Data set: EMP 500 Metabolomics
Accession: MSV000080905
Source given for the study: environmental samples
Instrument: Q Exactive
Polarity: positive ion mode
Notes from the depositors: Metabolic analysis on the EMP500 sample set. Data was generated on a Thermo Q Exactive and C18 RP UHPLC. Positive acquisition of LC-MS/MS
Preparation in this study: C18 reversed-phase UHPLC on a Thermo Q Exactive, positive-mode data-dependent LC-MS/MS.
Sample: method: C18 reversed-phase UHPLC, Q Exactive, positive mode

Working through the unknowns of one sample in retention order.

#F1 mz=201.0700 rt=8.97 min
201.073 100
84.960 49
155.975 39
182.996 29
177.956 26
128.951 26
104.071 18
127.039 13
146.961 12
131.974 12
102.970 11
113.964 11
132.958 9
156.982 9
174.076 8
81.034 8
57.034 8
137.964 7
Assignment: Fragments with one fitting formula: 81.034 C5H5O+, 57.034 C3H5O+.

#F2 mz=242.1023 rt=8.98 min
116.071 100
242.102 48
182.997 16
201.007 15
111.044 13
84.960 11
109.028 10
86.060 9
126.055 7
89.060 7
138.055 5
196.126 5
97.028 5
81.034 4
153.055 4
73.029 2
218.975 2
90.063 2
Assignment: Best ion formula, uncertain: C11H16NO5+. (p = 0.69)

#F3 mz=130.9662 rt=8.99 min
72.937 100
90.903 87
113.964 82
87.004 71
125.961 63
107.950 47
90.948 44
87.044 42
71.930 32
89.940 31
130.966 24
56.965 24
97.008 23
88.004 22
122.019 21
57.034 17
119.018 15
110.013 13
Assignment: Probably not a sample metabolite as such: iron adduct ion, FeC2H5NO2+. (p = 0.97)
